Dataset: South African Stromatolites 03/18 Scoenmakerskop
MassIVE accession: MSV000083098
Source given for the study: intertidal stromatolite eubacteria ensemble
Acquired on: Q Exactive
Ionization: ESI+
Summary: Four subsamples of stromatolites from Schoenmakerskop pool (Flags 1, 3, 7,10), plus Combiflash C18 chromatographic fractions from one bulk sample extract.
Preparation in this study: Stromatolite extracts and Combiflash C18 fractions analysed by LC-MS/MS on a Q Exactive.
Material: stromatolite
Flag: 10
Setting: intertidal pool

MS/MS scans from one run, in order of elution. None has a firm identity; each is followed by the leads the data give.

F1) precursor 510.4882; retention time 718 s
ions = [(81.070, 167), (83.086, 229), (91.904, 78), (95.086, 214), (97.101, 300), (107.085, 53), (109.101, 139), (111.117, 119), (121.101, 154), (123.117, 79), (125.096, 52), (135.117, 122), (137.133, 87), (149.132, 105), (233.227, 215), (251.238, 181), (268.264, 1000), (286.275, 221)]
Likely formula C32H63NO3 ([M+H]+, ion C32H64NO3+).
Fragment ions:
  81.070 C6H9+
  83.086 C6H11+
  95.086 C7H11+
  97.101 C7H13+
  107.085 C8H11+
  109.101 C8H13+
  111.117 C8H15+
  121.101 C9H13+
  123.117 C9H15+
  125.096 C8H13O+
  135.117 C10H15+
  137.133 C10H17+
  149.132 C11H17+
  233.227 C17H29+
  251.238 C17H31O+
  268.264 C17H34NO+
  286.275 C17H36NO2+

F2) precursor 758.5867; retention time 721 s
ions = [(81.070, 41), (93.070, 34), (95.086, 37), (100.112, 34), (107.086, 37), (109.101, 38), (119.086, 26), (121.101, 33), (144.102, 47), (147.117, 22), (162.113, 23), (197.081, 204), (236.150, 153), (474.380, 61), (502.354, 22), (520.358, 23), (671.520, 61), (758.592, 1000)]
By mass alone: 162.113 C7H16NO3+, 147.117 C11H15+, 121.101 C9H13+, 119.086 C9H11+, 109.101 C8H13+, 107.086 C8H11+, 100.112 C6H14N+, 95.086 C7H11+, 93.070 C7H9+, 81.070 C6H9+.

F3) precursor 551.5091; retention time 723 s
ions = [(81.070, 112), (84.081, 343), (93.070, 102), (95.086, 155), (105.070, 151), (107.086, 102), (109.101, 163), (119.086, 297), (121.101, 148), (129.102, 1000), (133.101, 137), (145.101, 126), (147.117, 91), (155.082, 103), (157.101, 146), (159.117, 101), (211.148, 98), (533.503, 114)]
By mass alone: 159.117 C12H15+, 157.101 C12H13+, 147.117 C11H15+, 145.101 C11H13+, 133.101 C10H13+, 129.102 C6H13N2O+, 121.101 C9H13+, 119.086 C9H11+, 109.101 C8H13+, 107.086 C8H11+, 105.070 C8H9+, 95.086 C7H11+, 93.070 C7H9+, 84.081 C5H10N+, 81.070 C6H9+.

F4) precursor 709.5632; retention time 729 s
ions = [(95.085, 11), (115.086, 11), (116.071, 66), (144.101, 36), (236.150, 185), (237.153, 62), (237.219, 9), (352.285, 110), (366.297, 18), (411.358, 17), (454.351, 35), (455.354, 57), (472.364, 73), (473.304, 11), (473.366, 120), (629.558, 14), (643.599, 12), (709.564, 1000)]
By mass alone: 116.071 C5H10NO2+, 95.085 C7H11+.

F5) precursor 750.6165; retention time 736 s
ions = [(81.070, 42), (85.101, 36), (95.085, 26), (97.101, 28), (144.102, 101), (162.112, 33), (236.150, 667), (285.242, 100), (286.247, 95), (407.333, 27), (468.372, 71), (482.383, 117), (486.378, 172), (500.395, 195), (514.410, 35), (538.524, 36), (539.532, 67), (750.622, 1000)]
By mass alone: 144.102 C7H14NO2+, 85.101 C6H13+, 81.070 C6H9+.

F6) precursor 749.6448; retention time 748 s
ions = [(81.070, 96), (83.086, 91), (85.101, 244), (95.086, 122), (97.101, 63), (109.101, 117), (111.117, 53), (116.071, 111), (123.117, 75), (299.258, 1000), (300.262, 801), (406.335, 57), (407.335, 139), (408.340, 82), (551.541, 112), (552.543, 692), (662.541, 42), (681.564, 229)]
By mass alone: 123.117 C9H15+, 116.071 C5H10NO2+, 111.117 C8H15+, 109.101 C8H13+, 97.101 C7H13+, 95.086 C7H11+, 85.101 C6H13+, 83.086 C6H11+, 81.070 C6H9+.

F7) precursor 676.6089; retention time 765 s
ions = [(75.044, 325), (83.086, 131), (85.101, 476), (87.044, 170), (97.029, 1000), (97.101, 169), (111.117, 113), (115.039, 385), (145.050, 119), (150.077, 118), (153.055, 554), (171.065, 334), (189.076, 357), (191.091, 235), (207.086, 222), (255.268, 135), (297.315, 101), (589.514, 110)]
By mass alone: 153.055 C8H9O3+, 115.039 C5H7O3+, 111.117 C8H15+, 97.101 C7H13+, 97.029 C5H5O2+, 87.044 C4H7O2+, 85.101 C6H13+, 83.086 C6H11+, 75.044 C3H7O2+.

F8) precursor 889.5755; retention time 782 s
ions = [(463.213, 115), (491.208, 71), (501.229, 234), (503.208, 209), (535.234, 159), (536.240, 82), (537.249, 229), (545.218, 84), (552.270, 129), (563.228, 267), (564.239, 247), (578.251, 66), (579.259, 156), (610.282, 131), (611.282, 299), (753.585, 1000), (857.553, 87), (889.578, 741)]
Likely formula C55H74N4O6 ([M+H]+, ion C55H75N4O6+). What was isolated is the M+2 isotope of that ion.

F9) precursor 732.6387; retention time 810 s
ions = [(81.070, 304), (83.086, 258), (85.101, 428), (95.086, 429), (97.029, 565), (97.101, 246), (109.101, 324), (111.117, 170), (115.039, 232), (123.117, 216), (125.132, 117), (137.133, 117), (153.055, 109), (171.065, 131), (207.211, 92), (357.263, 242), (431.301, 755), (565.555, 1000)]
By mass alone: 137.133 C10H17+, 125.132 C9H17+, 123.117 C9H15+, 115.039 C5H7O3+, 111.117 C8H15+, 109.101 C8H13+, 97.101 C7H13+, 97.029 C5H5O2+, 95.086 C7H11+, 85.101 C6H13+, 83.086 C6H11+, 81.070 C6H9+. Formula candidates: C42H86NO8+ (89% of fragment height).

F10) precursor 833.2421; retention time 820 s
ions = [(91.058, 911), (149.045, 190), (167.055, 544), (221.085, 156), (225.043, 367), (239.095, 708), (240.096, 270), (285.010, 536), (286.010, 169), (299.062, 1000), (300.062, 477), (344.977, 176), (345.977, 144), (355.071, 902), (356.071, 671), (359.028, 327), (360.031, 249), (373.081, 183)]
Likely siloxane background ion.

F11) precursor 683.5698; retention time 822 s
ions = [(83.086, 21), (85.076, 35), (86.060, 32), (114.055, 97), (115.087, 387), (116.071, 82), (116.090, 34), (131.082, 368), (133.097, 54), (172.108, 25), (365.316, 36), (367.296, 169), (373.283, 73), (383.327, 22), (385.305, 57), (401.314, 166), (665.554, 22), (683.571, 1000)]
Ion formula probably C41H76N2NaO4+. Another ion of the same compound would help confirm this.
Fragment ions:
  83.086 C6H11+
  85.076 C4H9N2+
  86.060 C4H8NO+
  114.055 C5H8NO2+
  115.087 C5H11N2O+
  116.071 C5H10NO2+
  131.082 C5H11N2O2+
  133.097 C5H13N2O2+
  365.316 C22H41N2O2+
  373.283 C21H38N2NaO2+
  401.314 C23H42N2NaO2+
  683.571 C41H76N2NaO4+ precursor
